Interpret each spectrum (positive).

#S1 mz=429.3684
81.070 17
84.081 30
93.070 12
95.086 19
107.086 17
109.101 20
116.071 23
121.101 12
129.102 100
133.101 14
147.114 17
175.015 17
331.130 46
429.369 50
Best ion formula, uncertain: C24H49N2O4+. Estimated probability 0.77. Eluted at 606 s.
Annotated peaks: 81.070: C6H9+; 84.081: C5H10N+; 93.070: C7H9+; 95.086: C7H11+; 107.086: C8H11+; 109.101: C8H13+; 116.071: C5H10NO2+; 121.101: C9H13+; 129.102: C6H13N2O+; 133.101: C10H13+; 147.114: C6H15N2O2+; 429.369: C24H49N2O4+ precursor

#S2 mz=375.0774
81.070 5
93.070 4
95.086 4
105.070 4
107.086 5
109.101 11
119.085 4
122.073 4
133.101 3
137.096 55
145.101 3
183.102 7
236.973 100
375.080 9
By mass alone: 137.096 C9H13O+, 109.101 C8H13+, 107.086 C8H11+. Ranked ion formulas (unconfirmed): C18H17Cl2N4O+ (score 0.27, explains 97%). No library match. Eluted at 607 s.

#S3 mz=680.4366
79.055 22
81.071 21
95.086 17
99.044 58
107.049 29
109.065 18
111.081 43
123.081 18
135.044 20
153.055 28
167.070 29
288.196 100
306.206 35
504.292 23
Best ion formula, uncertain: C37H62NO10+. Estimated probability 0.83. Eluted at 610 s.
Annotated peaks: 79.055: C6H7+; 81.071: C6H9+; 95.086: C7H11+; 99.044: C5H7O2+; 107.049: C7H7O+; 109.065: C7H9O+; 111.081: C7H11O+; 123.081: C8H11O+; 135.044: C8H7O2+; 153.055: C8H9O3+; 167.070: C9H11O3+; 288.196: C18H26NO2+; 306.206: C18H28NO3+

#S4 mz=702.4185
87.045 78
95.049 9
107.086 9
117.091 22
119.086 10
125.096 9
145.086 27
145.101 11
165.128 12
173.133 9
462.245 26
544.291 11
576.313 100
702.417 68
Best ion formula, uncertain: C37H61NNaO10+. Another ion of the same compound would help confirm this. Estimated probability 0.81. Eluted at 610 s.
Annotated peaks: 87.045: C4H7O2+; 95.049: C6H7O+; 107.086: C8H11+; 117.091: C6H13O2+; 119.086: C9H11+; 125.096: C8H13O+; 145.086: C7H13O3+; 145.101: C11H13+; 165.128: C11H17O+; 173.133: C13H17+; 544.291: C28H43NNaO8+ (C9H18O2 lost); 702.417: C37H61NNaO10+ precursor

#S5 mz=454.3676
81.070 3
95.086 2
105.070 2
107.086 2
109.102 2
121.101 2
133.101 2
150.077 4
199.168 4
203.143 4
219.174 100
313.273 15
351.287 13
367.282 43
Best ion formula, uncertain: C30H48NO2+. Estimated probability 0.77. Eluted at 612 s.
Annotated peaks: 203.143: C14H19O+; 219.174: C15H23O+

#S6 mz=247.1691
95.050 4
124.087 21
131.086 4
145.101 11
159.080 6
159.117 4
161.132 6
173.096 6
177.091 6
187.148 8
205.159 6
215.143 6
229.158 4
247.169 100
Composition C16H23O2+; not identified further. Estimated probability 0.99. Eluted at 613 s.
Annotated peaks: 95.050: C6H7O+ (C10H16O lost); 131.086: C10H11+ (C6H12O2 lost); 145.101: C11H13+ (C5H10O2 lost); 159.080: C11H11O+ (C5H12O lost); 159.117: C12H15+ (C4H8O2 lost); 161.132: C12H17+ (C4H6O2 lost); 173.096: C12H13O+ (C4H10O lost); 177.091: C11H13O2+ (C5H10 lost); 187.148: C14H19+ (C2H4O2 lost); 205.159: C14H21O+ (C2H2O lost); 215.143: C15H19O+ (CH4O lost); 229.158: C16H21O+ (H2O lost); 247.169: C16H23O2+ precursor

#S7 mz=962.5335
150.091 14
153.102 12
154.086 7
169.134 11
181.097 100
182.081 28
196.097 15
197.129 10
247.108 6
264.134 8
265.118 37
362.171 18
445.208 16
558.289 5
By mass alone: 169.134 C9H17N2O+, 153.102 C8H13N2O+, 150.091 C9H12NO+. No confident formula. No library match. Eluted at 622 s.

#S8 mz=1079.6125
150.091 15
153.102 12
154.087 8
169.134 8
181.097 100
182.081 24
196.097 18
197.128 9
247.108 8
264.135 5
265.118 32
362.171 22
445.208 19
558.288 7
By mass alone: 169.134 C9H17N2O+, 154.087 C8H12NO2+, 153.102 C8H13N2O+. No confident formula. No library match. Eluted at 622 s.

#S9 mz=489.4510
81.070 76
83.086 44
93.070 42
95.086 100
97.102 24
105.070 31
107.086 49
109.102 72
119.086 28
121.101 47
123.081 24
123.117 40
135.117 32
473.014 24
C29H61O5+; most likely C29H60O5 as [M+H]+. No structure assigned. This scan alone may not settle the call. Estimated probability 0.91. Eluted at 625 s.
Annotated peaks: 81.070: C6H9+; 83.086: C6H11+; 93.070: C7H9+; 95.086: C7H11+; 97.102: C7H13+; 105.070: C8H9+; 107.086: C8H11+; 109.102: C8H13+; 119.086: C9H11+; 121.101: C9H13+; 123.081: C8H11O+; 123.117: C9H15+; 135.117: C10H15+

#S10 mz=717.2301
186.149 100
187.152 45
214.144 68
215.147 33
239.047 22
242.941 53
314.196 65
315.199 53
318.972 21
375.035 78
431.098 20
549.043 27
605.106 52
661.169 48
Neutral losses: C4H8 to 661.169. No confident formula. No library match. Eluted at 625 s.

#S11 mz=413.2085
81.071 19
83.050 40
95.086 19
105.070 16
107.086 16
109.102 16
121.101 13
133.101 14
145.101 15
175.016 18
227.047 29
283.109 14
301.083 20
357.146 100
Neutral losses: C4H8 to 357.146. By mass alone: 145.101 C11H13+, 133.101 C10H13+, 121.101 C9H13+, 109.102 C8H13+, 107.086 C8H11+, 105.070 C8H9+, 95.086 C7H11+, 83.050 C5H7O+, 81.071 C6H9+. Ranked ion formulas (unconfirmed): C21H34O6P+ (score 0.41, explains 100%). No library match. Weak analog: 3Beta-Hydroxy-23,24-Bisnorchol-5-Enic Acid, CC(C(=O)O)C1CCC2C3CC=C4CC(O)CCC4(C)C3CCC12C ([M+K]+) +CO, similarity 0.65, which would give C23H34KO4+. Eluted at 626 s.

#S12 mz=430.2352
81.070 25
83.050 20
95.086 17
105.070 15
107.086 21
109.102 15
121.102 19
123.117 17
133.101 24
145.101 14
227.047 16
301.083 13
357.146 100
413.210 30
Neutral losses: NH3 to 413.210. By mass alone: 145.101 C11H13+, 133.101 C10H13+, 123.117 C9H15+, 121.102 C9H13+, 109.102 C8H13+, 107.086 C8H11+, 105.070 C8H9+, 95.086 C7H11+, 83.050 C5H7O+, 81.070 C6H9+. Ranked ion formulas (unconfirmed): C21H37NO6P+ (score 0.30, explains 92%). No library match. Eluted at 626 s.

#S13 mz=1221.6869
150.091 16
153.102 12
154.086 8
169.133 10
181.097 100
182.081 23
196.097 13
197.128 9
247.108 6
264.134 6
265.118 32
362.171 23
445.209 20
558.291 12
By mass alone: 154.086 C8H12NO2+, 153.102 C8H13N2O+, 150.091 C9H12NO+. No confident formula. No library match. Eluted at 629 s.

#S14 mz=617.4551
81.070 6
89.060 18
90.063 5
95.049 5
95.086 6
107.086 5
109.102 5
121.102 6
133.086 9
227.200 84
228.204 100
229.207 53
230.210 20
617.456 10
By mass alone: 121.102 C9H13+, 107.086 C8H11+, 95.086 C7H11+, 95.049 C6H7O+, 89.060 C4H9O2+, 81.070 C6H9+. No confident formula. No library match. Eluted at 633 s.

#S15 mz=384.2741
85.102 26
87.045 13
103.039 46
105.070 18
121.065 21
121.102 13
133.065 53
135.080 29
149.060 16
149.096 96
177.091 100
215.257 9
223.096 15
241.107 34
C21H38NO5+; most likely C21H34O5 as [M+NH4]+. No structure assigned. Estimated probability 0.78. Eluted at 639 s.
Annotated peaks: 85.102: C6H13+; 87.045: C4H7O2+; 103.039: C4H7O3+; 105.070: C8H9+; 121.065: C8H9O+; 121.102: C9H13+; 133.065: C9H9O+; 135.080: C9H11O+; 149.060: C9H9O2+; 149.096: C10H13O+; 177.091: C11H13O2+; 241.107: C12H17O5+ (C9H21N lost)

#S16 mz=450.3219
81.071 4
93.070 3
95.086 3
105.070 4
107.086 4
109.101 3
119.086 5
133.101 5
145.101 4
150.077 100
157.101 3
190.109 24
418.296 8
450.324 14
By mass alone: 150.077 C6H8N5+, 133.101 C10H13+, 119.086 C9H11+. Ranked ion formulas (unconfirmed): C27H40N5O+ (score 0.16, explains 97%). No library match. Eluted at 651 s.

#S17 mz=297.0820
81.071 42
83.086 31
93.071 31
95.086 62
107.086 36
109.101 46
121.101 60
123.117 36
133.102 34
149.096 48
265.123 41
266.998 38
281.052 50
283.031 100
By mass alone: 95.086 C7H11+, 93.071 C7H9+, 81.071 C6H9+. No confident formula. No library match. Eluted at 653 s.

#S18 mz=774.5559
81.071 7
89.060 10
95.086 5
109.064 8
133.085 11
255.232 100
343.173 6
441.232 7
[M+NH4]+ of C38H76O14; a weak lead is CCCCCCCCCCCCCC(=O)OCCOCCOCCOCCOCCOCCOCCOCCOCCOCCOCCOCCO or something close to it. Estimated probability 0.69. Eluted at 658 s.
Possible structures for C38H76O14 [M+NH4]+ (probability): CCCCCCCCCCCCCC(=O)OCCOCCOCCOCCOCCOCCOCCOCCOCCOCCOCCOCCO, p=69%; not listed, p=31%
Annotated peaks: 81.071: C6H9+; 89.060: C4H9O2+; 95.086: C7H11+; 109.064: C7H9O+; 133.085: C6H13O3+; 255.232: C16H31O2+

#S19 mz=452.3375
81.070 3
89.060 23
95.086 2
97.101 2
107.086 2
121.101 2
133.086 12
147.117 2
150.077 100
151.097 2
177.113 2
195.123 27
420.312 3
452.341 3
Best ion formula, uncertain: C27H42N5O+. Likely class: Prenol lipids. Estimated probability 0.83. Eluted at 665 s.
Annotated peaks: 150.077: C6H8N5+; 452.341: C27H42N5O+ precursor

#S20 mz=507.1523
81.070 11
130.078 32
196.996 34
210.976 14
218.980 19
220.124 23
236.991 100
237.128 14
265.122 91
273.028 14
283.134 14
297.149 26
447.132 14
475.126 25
Likely calcium adduct ion: CaC15H35N2O12S+. Estimated probability 0.63. Eluted at 666 s.

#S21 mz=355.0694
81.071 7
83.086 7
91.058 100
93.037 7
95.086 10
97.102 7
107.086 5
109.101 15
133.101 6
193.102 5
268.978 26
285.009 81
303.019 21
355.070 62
By mass alone: 133.101 C10H13+, 109.101 C8H13+, 107.086 C8H11+, 97.102 C7H13+, 95.086 C7H11+, 83.086 C6H11+, 81.071 C6H9+. No confident formula. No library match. Eluted at 669 s.

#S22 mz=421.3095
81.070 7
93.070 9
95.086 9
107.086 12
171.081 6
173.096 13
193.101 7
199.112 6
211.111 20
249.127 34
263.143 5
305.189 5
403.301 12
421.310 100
Best ion formula, uncertain: C29H41O2+. Estimated probability 0.79. Eluted at 677 s.
Annotated peaks: 81.070: C6H9+; 93.070: C7H9+; 95.086: C7H11+; 107.086: C8H11+; 171.081: C12H11O+; 173.096: C12H13O+; 193.101: C15H13+; 199.112: C14H15O+; 211.111: C15H15O+; 249.127: C18H17O+ (C11H24O lost); 263.143: C19H19O+ (C10H22O lost); 403.301: C29H39O+ (H2O lost); 421.310: C29H41O2+ precursor

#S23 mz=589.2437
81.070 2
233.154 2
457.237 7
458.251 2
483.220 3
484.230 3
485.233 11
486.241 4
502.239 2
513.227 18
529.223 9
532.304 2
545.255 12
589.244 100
Neutral losses: CO2 to 545.255, C2H4O2 to 529.223. By mass alone: 81.070 C6H9+. No confident formula. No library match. Eluted at 680 s.

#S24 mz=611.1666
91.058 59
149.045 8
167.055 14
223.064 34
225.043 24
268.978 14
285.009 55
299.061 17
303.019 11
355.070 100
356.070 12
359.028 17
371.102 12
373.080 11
Reads as siloxane background ion. Estimated probability 0.95. Eluted at 688 s.

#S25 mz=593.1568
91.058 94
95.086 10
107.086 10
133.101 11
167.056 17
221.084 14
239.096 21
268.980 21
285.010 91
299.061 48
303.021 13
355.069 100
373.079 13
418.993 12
Reads as siloxane background ion. Estimated probability 0.95. Eluted at 688 s.

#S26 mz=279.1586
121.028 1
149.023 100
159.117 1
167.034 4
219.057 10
C16H23O4+; most likely C16H22O4 as [M+H]+. No structure assigned. Likely class: Benzene and substituted derivatives. Estimated probability 0.84. Eluted at 707 s.
Possible structures for C16H22O4 [M+H]+ (probability): Dibutyl phthalate, CCCCOC(=O)c1ccccc1C(=O)OCCCC, p=37%; Diisobutyl phthalate, CC(C)COC(=O)c1ccccc1C(=O)OCC(C)C, p=9%; Octyl hydrogen phthalate, CCCCCCCCOC(=O)c1ccccc1C(=O)O, p=3%; not listed, p=51%
Annotated peaks: 149.023: C8H5O3+ (C8H18O lost)

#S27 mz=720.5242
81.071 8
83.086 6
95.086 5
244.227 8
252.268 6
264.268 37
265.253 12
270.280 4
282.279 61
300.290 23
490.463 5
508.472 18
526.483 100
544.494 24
Neutral losses: C6H8O6 to 544.494. By mass alone: 83.086 C6H11+, 81.071 C6H9+. Ranked ion formulas (unconfirmed): C38H74NO11+ (score 0.46, explains 86%). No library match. Eluted at 713 s.

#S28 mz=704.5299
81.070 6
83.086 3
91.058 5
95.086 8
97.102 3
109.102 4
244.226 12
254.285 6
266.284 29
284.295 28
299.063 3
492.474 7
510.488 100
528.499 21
[M+H]+ of C38H73NO10; a weak lead is Alpha-Galactouronosylceramide II, CCCCCCCCCCCCCCCC(O)C(COC1OC(C(=O)O)C(O)C(O)C1O)NC(=O)C(O)CCCCCCCCCCCC or something close to it. Likely class: Sphingolipids. Estimated probability 0.68. Eluted at 718 s.
Possible structures for C38H73NO10 [M+H]+ (probability): Alpha-Galactouronosylceramide II, CCCCCCCCCCCCCCCC(O)C(COC1OC(C(=O)O)C(O)C(O)C1O)NC(=O)C(O)CCCCCCCCCCCC, p=68%; not listed, p=32%
Annotated peaks: 81.070: C6H9+; 95.086: C7H11+; 254.285: C17H36N+; 266.284: C18H36N+; 284.295: C18H38NO+; 510.488: C32H64NO3+ (C6H10O7 lost); 528.499: C32H66NO4+ (C6H8O6 lost)

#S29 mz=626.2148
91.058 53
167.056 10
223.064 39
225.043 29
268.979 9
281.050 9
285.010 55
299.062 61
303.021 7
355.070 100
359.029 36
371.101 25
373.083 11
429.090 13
Reads as siloxane background ion. Estimated probability 0.95. Eluted at 725 s.

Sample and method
Source given for the study: environmental samples
Instrument: Q Exactive
Preparation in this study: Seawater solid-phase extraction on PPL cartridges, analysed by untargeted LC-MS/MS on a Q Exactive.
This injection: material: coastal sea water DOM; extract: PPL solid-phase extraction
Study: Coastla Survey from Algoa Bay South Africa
Tags: DOM, South Africa, Algoa Bay, Environmental Metabolomics, NTS
